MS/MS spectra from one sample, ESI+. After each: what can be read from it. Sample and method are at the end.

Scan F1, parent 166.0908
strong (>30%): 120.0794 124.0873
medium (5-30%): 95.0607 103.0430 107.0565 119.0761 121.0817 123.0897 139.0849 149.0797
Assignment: No formula scored well. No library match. Retention 8.8 min.

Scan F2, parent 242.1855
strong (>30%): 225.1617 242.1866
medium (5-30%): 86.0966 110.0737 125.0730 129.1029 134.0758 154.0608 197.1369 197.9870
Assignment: Tentative composition C12H24N3O2+. This scan alone may not settle the call. Retention 8.8 min.

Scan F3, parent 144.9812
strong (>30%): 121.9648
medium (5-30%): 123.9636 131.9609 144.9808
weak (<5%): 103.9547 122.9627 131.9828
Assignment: Likely inorganic or metal-containing ion. Retention 9.5 min.

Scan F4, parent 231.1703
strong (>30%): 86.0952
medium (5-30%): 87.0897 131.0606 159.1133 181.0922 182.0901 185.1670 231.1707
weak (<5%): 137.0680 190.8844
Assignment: C11H23N2O3+; most likely C11H22N2O3 as [M+H]+. No structure assigned. Likely class: Carboxylic acids and derivatives. This scan alone may not settle the call. Retention 8.7 min.
Candidates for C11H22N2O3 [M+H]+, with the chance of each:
Leucylvaline, CC(C)CC(N)C(=O)NC(C(=O)O)C(C)C 18%
H-Ile-Val-OH, CCC(C)C(N)C(=O)NC(C(=O)O)C(C)C 4%
something else 78%
Annotated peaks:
86.0952 C5H12N+
87.0897 C4H11N2+
159.1133 C7H15N2O2+
231.1707 C11H23N2O3+ (precursor)

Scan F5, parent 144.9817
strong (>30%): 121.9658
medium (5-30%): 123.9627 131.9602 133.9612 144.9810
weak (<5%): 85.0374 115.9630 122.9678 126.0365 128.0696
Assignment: Likely inorganic or metal-containing ion. Retention 8.6 min.

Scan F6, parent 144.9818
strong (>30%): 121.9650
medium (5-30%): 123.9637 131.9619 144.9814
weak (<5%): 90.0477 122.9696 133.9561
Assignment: Likely inorganic or metal-containing ion. Retention 9.5 min.

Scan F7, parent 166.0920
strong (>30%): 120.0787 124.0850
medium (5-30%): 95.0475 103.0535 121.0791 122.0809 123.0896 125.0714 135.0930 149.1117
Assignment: No formula scored well. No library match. Retention 9.3 min.

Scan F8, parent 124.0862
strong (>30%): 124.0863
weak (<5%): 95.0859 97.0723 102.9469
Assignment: The ion is C6H10N3+. This scan alone may not settle the call. Retention 8.7 min.

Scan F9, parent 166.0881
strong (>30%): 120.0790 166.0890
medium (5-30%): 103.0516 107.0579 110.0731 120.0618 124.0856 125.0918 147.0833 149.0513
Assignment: Ranked ion formulas (unconfirmed): C9H12NO2+ (31% of fragment height). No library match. Retention 8.8 min.

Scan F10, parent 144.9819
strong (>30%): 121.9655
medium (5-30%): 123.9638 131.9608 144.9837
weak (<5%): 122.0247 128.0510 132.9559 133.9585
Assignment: Likely inorganic or metal-containing ion. Retention 9.4 min.

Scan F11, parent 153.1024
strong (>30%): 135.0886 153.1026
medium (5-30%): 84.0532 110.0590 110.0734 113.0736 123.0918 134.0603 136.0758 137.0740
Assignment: C8H13N2O+; most likely C8H12N2O as [M+H]+. No structure assigned. Retention 9.5 min.

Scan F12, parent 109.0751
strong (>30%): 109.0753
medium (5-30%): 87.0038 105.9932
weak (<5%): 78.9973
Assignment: Tentative composition C6H9N2+. May be an in-source fragment. Retention 9.4 min.

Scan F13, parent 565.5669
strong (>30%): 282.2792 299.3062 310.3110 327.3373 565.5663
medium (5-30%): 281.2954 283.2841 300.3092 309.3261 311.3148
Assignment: [M+H]+ of C36H72N2O2; probably N-[2-(hexadecanoylamino)ethyl]octadecanamide, CCCCCCCCCCCCCCCCCC(=O)NCCNC(=O)CCCCCCCCCCCCCCC or a near isomer. Likely class: Fatty Acyls. Retention 9.5 min.
Candidates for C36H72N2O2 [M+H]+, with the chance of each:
N-[2-(hexadecanoylamino)ethyl]octadecanamide, CCCCCCCCCCCCCCCCCC(=O)NCCNC(=O)CCCCCCCCCCCCCCC 73%
something else 27%
Annotated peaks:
281.2954 C18H37N2+
282.2792 C18H36NO+
299.3062 C18H39N2O+
309.3261 C20H41N2+
310.3110 C20H40NO+
327.3373 C20H43N2O+
565.5663 C36H73N2O2+ (precursor)

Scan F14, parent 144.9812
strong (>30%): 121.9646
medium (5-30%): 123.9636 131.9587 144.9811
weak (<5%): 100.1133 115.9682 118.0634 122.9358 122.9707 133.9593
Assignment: Likely inorganic or metal-containing ion. Retention 9.5 min.

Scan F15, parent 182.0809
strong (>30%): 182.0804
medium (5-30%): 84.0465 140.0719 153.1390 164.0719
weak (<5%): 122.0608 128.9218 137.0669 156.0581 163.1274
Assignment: Tentative composition C9H12NO3+. Retention 8.6 min.

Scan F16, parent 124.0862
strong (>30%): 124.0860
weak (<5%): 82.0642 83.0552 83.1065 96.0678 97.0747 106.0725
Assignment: Tentative composition C6H10N3+. Retention 8.9 min.
Candidates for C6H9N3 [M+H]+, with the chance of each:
2,3,5,8-tetrahydroimidazo[1,2-a]pyrazine, C1=NCC2=NCCN2C1 20%
2,4,6-trimethyl-1,3,5-triazine, Cc1nc(C)nc(C)n1 6%
3,5-Dimethylpyrazin-2-amine, Cc1cnc(N)c(C)n1 4%
something else 70%
Annotated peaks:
82.0642 C5H8N+
97.0747 C5H9N2+
124.0860 C6H10N3+ (precursor)

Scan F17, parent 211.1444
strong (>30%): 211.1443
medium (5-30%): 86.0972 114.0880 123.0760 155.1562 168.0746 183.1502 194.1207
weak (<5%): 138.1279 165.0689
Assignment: [M+H]+ of C11H18N2O2; a weak lead is Cyclo(proline-leucine), CC(C)CC1NC(=O)C2CCCN2C1=O or something close to it. Retention 9.2 min.

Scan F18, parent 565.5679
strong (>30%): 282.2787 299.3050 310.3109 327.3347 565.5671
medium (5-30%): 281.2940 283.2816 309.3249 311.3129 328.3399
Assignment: [M+H]+ of C36H72N2O2; probably N-[2-(hexadecanoylamino)ethyl]octadecanamide, CCCCCCCCCCCCCCCCCC(=O)NCCNC(=O)CCCCCCCCCCCCCCC or a near isomer. Retention 9.4 min.
Candidates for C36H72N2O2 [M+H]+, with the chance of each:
N-[2-(hexadecanoylamino)ethyl]octadecanamide, CCCCCCCCCCCCCCCCCC(=O)NCCNC(=O)CCCCCCCCCCCCCCC 72%
something else 28%
Annotated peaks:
281.2940 C18H37N2+
282.2787 C18H36NO+
299.3050 C18H39N2O+
309.3249 C20H41N2+
310.3109 C20H40NO+
327.3347 C20H43N2O+
565.5671 C36H73N2O2+ (precursor)

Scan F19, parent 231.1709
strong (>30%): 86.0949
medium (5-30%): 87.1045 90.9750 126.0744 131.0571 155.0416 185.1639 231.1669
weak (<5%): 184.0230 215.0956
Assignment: C11H23N2O3+; most likely C11H22N2O3 as [M+H]+. No structure assigned. Likely class: Carboxylic acids and derivatives. Retention 8.7 min.
Candidates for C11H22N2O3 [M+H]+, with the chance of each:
Leucylvaline, CC(C)CC(N)C(=O)NC(C(=O)O)C(C)C 11%
something else 89%
Annotated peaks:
86.0949 C5H12N+
185.1639 C10H21N2O+
231.1669 C11H23N2O3+ (precursor)

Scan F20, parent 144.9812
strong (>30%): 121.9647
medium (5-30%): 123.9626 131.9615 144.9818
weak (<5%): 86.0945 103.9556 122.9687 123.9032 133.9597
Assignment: Likely inorganic or metal-containing ion. Retention 9.2 min.

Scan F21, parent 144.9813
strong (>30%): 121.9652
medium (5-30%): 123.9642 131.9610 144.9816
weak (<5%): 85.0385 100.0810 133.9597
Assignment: Likely inorganic or metal-containing ion. Retention 9.5 min.

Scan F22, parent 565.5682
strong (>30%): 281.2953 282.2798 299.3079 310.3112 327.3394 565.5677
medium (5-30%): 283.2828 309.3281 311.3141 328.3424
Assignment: [M+H]+ of C36H72N2O2; probably N-[2-(hexadecanoylamino)ethyl]octadecanamide, CCCCCCCCCCCCCCCCCC(=O)NCCNC(=O)CCCCCCCCCCCCCCC or a near isomer. Likely class: Fatty Acyls. Retention 9.5 min.
Candidates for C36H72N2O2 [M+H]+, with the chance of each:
N-[2-(hexadecanoylamino)ethyl]octadecanamide, CCCCCCCCCCCCCCCCCC(=O)NCCNC(=O)CCCCCCCCCCCCCCC 73%
something else 27%
Annotated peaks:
281.2953 C18H37N2+
282.2798 C18H36NO+
310.3112 C20H40NO+
565.5677 C36H73N2O2+ (precursor)

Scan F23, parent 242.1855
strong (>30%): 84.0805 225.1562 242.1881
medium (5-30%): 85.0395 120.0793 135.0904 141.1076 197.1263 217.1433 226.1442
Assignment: Neutral losses: NH3 to 225.1562, C2H7N to 197.1263. Fragments with one fitting formula: 85.0395 C3H5N2O+, 84.0805 C5H10N+. No formula scored well. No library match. Retention 8.8 min.

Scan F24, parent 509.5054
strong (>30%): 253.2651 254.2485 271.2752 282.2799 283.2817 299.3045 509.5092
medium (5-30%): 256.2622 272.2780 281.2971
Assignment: Ranked ion formulas (unconfirmed): C32H65N2O2+ (66% of fragment height). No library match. Retention 9.3 min.

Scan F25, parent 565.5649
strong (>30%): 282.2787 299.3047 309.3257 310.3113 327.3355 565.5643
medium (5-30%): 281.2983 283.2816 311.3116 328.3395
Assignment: [M+H]+ of C36H72N2O2; probably N-[2-(hexadecanoylamino)ethyl]octadecanamide, CCCCCCCCCCCCCCCCCC(=O)NCCNC(=O)CCCCCCCCCCCCCCC or a near isomer. Retention 9.4 min.
Candidates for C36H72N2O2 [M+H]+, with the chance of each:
N-[2-(hexadecanoylamino)ethyl]octadecanamide, CCCCCCCCCCCCCCCCCC(=O)NCCNC(=O)CCCCCCCCCCCCCCC 72%
something else 28%
Annotated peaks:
282.2787 C18H36NO+
299.3047 C18H39N2O+
309.3257 C20H41N2+
310.3113 C20H40NO+
327.3355 C20H43N2O+
565.5643 C36H73N2O2+ (precursor)

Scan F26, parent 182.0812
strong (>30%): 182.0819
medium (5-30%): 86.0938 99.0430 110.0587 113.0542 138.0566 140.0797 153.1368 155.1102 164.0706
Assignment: Tentative composition C9H12NO3+. Retention 9.1 min.

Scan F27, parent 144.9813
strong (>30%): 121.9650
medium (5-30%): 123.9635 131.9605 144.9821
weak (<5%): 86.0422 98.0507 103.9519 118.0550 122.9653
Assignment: Likely inorganic or metal-containing ion. Retention 9.1 min.

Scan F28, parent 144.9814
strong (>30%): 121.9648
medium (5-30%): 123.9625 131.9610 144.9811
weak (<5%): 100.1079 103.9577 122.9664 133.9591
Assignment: Likely inorganic or metal-containing ion. Retention 9.5 min.

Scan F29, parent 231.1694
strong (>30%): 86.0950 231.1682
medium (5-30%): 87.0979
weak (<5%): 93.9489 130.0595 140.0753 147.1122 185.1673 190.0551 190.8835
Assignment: C11H23N2O3+; most likely C11H22N2O3 as [M+H]+. No structure assigned. Likely class: Carboxylic acids and derivatives. This scan alone may not settle the call. Retention 9.0 min.
Candidates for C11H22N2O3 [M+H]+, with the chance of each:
CCCCNCC(=O)NC(C(=O)O)C(C)C 30%
Leucylvaline, CC(C)CC(N)C(=O)NC(C(=O)O)C(C)C 11%
H-Ile-Val-OH, CCC(C)C(N)C(=O)NC(C(=O)O)C(C)C 6%
Valylleucine, CC(C)CC(NC(=O)C(N)C(C)C)C(=O)O 4%
something else 49%
Annotated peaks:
86.0950 C5H12N+
231.1682 C11H23N2O3+ (precursor)

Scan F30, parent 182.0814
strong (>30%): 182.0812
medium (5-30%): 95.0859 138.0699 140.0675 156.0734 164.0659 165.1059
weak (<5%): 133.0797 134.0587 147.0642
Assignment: Tentative composition C9H12NO3+. Retention 9.2 min.

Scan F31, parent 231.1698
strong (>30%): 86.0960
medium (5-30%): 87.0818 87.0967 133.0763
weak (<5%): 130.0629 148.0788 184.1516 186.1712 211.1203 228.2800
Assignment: C11H23N2O3+; most likely C11H22N2O3 as [M+H]+. No structure assigned. Likely class: Carboxylic acids and derivatives. This scan alone may not settle the call. Retention 9.3 min.
Candidates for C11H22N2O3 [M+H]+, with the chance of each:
CCCCNCC(=O)NC(C(=O)O)C(C)C 30%
Leucylvaline, CC(C)CC(N)C(=O)NC(C(=O)O)C(C)C 11%
H-Ile-Val-OH, CCC(C)C(N)C(=O)NC(C(=O)O)C(C)C 6%
Valylleucine, CC(C)CC(NC(=O)C(N)C(C)C)C(=O)O 4%
something else 49%
Annotated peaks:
86.0960 C5H12N+
133.0763 C8H9N2+

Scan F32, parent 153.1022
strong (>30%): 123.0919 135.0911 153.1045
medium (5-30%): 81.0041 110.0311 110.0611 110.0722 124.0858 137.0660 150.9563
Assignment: Neutral losses: H2O to 135.0911, CH2O to 123.0919. Ranked ion formulas (unconfirmed): C8H13N2O+ (58% of fragment height). If right, neutral C8H12N2O, [M+H]+. Assuming C8H13N2O+: fragments: 135.0911 C8H11N2+, 123.0919 C7H11N2+. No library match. Retention 9.0 min.

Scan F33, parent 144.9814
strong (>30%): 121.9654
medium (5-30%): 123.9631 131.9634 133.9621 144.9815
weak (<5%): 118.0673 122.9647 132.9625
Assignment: Likely inorganic or metal-containing ion. Retention 9.2 min.

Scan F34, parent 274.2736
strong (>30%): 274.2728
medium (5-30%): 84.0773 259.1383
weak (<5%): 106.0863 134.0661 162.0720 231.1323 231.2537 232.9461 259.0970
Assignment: The ion is C16H36NO2+. This scan alone may not settle the call. Retention 9.0 min.

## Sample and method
MS platform: maXis 4G
Sample metadata: run type: blank
Project: AMG Bloom Attack
